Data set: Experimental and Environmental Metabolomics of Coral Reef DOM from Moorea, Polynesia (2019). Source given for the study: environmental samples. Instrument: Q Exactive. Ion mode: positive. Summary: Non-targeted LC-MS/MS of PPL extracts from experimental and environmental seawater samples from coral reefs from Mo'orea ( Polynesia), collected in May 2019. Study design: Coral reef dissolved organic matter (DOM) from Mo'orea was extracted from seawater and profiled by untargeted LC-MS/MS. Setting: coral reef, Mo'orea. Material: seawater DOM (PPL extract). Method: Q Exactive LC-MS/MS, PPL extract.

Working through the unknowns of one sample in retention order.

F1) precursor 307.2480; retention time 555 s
strong (>30%): 173.1538 [C10H21O2+] 115.1118 [C7H15O+] 178.1309 117.0911 [C6H13O2+] 177.1276 289.1786
medium (5-30%): 95.0857 [C7H11+] 130.1592 107.0855 [C8H11+] 81.0701 [C6H9+] 271.1685 261.1855 119.0856 [C9H11+] 121.1013 [C9H13+] 109.1014 [C8H13+] 133.1014 [C10H13+] 93.0700 [C7H9+] 159.1171 [C12H15+]
Interpretation: Likely formula C16H34O5 ([M+H]+, ion C16H35O5+).
Structure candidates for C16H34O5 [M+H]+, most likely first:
- CCCCOCC(C)OCC(C)OCC(C)OCC(C)O, p=0.09
- 2-[2-[2-(2-butoxypropoxy)propoxy]propoxy]propan-1-ol, CCCCOC(C)COC(C)COC(C)COC(C)CO, p=0.04
- not listed, p=0.87

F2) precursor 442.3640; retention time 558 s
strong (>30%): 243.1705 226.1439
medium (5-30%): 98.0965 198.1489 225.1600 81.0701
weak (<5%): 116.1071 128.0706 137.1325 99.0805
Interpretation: Tentative formulas, best first: C24H48N3O4+ (100% of fragment height). Top candidate: [M+H]+ of C24H47N3O4. If C24H48N3O4+: main product ions: 243.1705 C12H23N2O3+, 226.1439 C12H20NO3+, 225.1600 C12H21N2O2+, 198.1489 C11H20NO2+, 98.0965 C6H12N+, 81.0701 C6H9+. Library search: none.

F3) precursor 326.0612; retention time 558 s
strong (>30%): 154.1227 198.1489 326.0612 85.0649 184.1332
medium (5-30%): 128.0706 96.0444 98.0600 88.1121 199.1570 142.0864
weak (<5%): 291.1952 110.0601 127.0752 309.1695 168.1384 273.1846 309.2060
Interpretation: Fragments with one fitting formula: 128.0706 C6H10NO2+, 98.0600 C5H8NO+, 96.0444 C5H6NO+, 88.1121 C5H14N+, 85.0649 C5H9O+. Formula: undetermined. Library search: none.

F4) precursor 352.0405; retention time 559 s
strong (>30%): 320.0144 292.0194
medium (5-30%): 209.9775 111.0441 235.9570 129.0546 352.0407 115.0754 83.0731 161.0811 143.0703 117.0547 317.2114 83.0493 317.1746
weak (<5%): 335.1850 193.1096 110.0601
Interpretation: Losses from the precursor: CH4O to 320.0144, C2H4O2 to 292.0194. Fragments with one fitting formula: 143.0703 C7H11O3+, 129.0546 C6H9O3+, 117.0547 C5H9O3+, 115.0754 C6H11O2+, 111.0441 C6H7O2+, 83.0493 C5H7O+. Tentative formulas, best first: C16H15ClNO4S+ (88% of fragment height). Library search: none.

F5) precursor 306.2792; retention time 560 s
strong (>30%): 177.1275 [C12H17O+] 306.2792 [C20H36NO+ (precursor)] 130.1591 [C8H20N+]
weak (<5%): 271.1694 289.1799 137.0960 [C9H13O+] 119.0855 137.0599 229.1616 155.1067 95.0855 135.0805 149.1327
Interpretation: Likely formula C20H35NO ([M+H]+, ion C20H36NO+).
Structure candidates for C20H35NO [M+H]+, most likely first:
- 2-tert-butyl-6-[(dibutylamino)methyl]-4-methylphenol, CCCCN(CCCC)Cc1cc(C)cc(C(C)(C)C)c1O, p=0.34
- 2-tert-butyl-4-[(dibutylamino)methyl]-6-methylphenol, CCCCN(CCCC)Cc1cc(C)c(O)c(C(C)(C)C)c1, p=0.04
- not listed, p=0.62

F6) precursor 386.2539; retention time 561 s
strong (>30%): 114.0915 [C6H12NO+] 224.1283 [C12H18NO3+]
medium (5-30%): 256.1545 [C13H22NO4+] 96.0808 [C6H10N+] 206.1177 [C12H16NO2+] 129.0910 [C7H13O2+] 228.1595 [C12H22NO3+] 178.1227 [C11H16NO+]
weak (<5%): 111.0442 [C6H7O2+] 386.2513 [C20H36NO6+ (precursor)] 180.1385 98.0965 97.0649 227.1466 226.1444 100.0758 81.0701 83.0494
Interpretation: Best ion formula, uncertain: C20H36NO6+.

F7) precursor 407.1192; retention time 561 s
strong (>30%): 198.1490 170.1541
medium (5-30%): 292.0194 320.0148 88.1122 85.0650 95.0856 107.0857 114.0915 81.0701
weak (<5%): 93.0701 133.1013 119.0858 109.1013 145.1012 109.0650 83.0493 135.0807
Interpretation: Fragments with one fitting formula: 170.1541 C10H20NO+, 114.0915 C6H12NO+, 107.0857 C8H11+, 95.0856 C7H11+, 88.1122 C5H14N+, 85.0650 C5H9O+, 81.0701 C6H9+. Tentative formulas, best first: C20H24ClN2O3S+ (100% of fragment height). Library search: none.

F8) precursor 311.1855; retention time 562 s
strong (>30%): 209.1173 [C12H17O3+] 237.1123 [C13H17O4+ (C4H10O lost)]
medium (5-30%): 255.1228 [C13H19O5+ (C4H8 lost)] 153.0547 [C8H9O3+] 293.1755 [C17H25O4+ (H2O lost)] 311.1856 [C17H27O5+ (precursor)]
weak (<5%): 181.0496 [C9H9O4+] 191.1068 [C12H15O2+] 111.0441 [C6H7O2+] 181.1224
Interpretation: Likely formula C17H26O5 ([M+H]+, ion C17H27O5+).

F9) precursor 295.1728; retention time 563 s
strong (>30%): 149.0234 135.0805 [C9H11O+] 165.0370 [C9H9OS+]
medium (5-30%): 133.0648 [C9H9O+] 105.0699 [C8H9+] 151.0754 [C9H11O2+] 134.0727 [C9H10O+•] 277.1630 [C17H25OS+ (H2O lost)] 295.1717 [C17H27O2S+ (precursor)] 179.0526 [C10H11OS+] 167.0526 [C9H11OS+] 203.0703 175.0755 [C11H11O2+]
weak (<5%): 107.0856 143.0891 87.0264 79.0544 121.1012
Interpretation: Best ion formula, uncertain: C17H27O2S+. This scan alone may not settle the call.

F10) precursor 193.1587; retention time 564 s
strong (>30%): 120.0526 175.1482 [C13H19+ (H2O lost)] 193.1587 [C13H21O+ (precursor)] 119.0492 95.0856 [C7H11+ (C6H10O lost)]
medium (5-30%): 119.0856 [C9H11+ (C4H10O lost)] 133.1012 [C10H13+ (C3H8O lost)] 81.0701 [C6H9+] 93.0700 [C7H9+] 109.1013 [C8H13+ (C5H8O lost)] 135.1168 [C10H15+ (C3H6O lost)] 107.0856 [C8H11+ (C5H10O lost)] 147.1169 [C11H15+ (C2H6O lost)] 149.1326 [C11H17+ (C2H4O lost)] 105.0700 [C8H9+ (C5H12O lost)] 91.0542 [C7H7+] 121.1012 [C9H13+ (C4H8O lost)] 79.0544 [C6H7+]
Interpretation: Composition C13H21O+; not identified further. May be an in-source fragment.

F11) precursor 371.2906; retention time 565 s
strong (>30%): 114.0915 [C6H12NO+] 241.1550 [C12H21N2O3+]
medium (5-30%): 199.1442 [C10H19N2O2+] 371.2880 [C20H39N2O4+ (precursor)] 142.1229 [C8H16NO+] 98.9842 224.1288 226.1444 [C12H20NO3+] 97.0650 [C6H9O+] 95.0856 [C7H11+] 123.0806 [C8H11O+] 111.0442 [C6H7O2+] 206.1179 96.0808 [C6H10N+] 81.0701 [C6H9+] 259.1659 [C12H23N2O4+] 107.0856 [C8H11+] 109.1012 [C8H13+]
Interpretation: [M+H]+ of C20H38N2O4; a weak lead is 6-[6-(octanoylamino)hexanoylamino]hexanoic acid, CCCCCCCC(=O)NCCCCCC(=O)NCCCCCC(=O)O or something close to it.

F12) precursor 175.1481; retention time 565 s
strong (>30%): 175.1484 [C13H19+ (precursor)] 98.9843 133.1012 [C10H13+ (C3H6 lost)] 119.0856 [C9H11+ (C4H8 lost)]
medium (5-30%): 147.1169 [C11H15+ (C2H4 lost)] 105.0700 [C8H9+ (C5H10 lost)] 81.0701 [C6H9+ (C7H10 lost)] 93.0700 [C7H9+ (C6H10 lost)] 95.0856 [C7H11+ (C6H8 lost)] 91.0543 [C7H7+ (C6H12 lost)] 107.0856 [C8H11+ (C5H8 lost)] 133.0856 79.0544 [C6H7+ (C7H12 lost)]
weak (<5%): 157.1014 131.0856 109.1014 132.0811 160.1077
Interpretation: Composition C13H19+; not identified further.
Structure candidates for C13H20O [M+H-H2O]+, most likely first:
- Ionone, CC(=O)C=CC1C(C)=CCCC1(C)C, p=0.10
- 2,4,7-Tridecatrienal, CCCCCC=CCC=CC=CC=O, p=0.06
- CCC=CC=CC=CC=CC(O)CC (in silico), p=0.04
- 6-prop-1-en-2-yl-2,3,4,4a,5,6,7,8-octahydronaphthalen-2-ol, C=C(C)C1CCC2=CC(O)CCC2C1, p=0.04
- C=CC=CCC(O)C=CC=CCCC (in silico), p=0.03
- not listed, p=0.73

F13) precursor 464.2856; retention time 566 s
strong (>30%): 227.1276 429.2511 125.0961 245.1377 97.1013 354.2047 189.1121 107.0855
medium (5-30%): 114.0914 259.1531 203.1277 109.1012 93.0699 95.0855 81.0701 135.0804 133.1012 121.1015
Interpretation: Fragments with one fitting formula: 135.0804 C9H11O+, 133.1012 C10H13+, 125.0961 C8H13O+, 121.1015 C9H13+, 114.0914 C6H12NO+, 109.1012 C8H13+, 107.0855 C8H11+, 97.1013 C7H13+, 95.0855 C7H11+, 93.0699 C7H9+, 81.0701 C6H9+. Formula: undetermined. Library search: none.

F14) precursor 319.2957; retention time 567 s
strong (>30%): 113.0598 [C6H9O2+] 242.2117 [C14H28NO2+ (C3H11NO lost)] 114.0631
medium (5-30%): 210.1854 95.0856 [C7H11+] 301.1798 255.2433 [C15H31N2O+ (C2H8O2 lost)] 109.1013 [C8H13+] 81.0701 [C6H9+]
weak (<5%): 107.0856 [C8H11+] 119.0856 [C9H11+] 175.1482 121.1012 133.1012 93.0699 301.2163 273.1849 147.1167
Interpretation: Best ion formula, uncertain: C17H39N2O3+. Another ion of the same compound would help confirm this.

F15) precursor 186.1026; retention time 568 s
strong (>30%): 95.0492 186.1028 [C11H12N3+ (precursor)] 93.0574 [C6H7N+•]
medium (5-30%): 105.0448 [C6H5N2+ (C5H7N lost)] 132.0683 [C8H8N2+•] 169.0761 [C11H9N2+ (NH3 lost)] 159.0919 [C10H11N2+ (HCN lost)] 77.0389 [C6H5+] 145.0761 [C9H9N2+ (C2H3N lost)]
weak (<5%): 171.0790 92.0495
Interpretation: Likely formula C11H11N3 ([M+H]+, ion C11H12N3+).
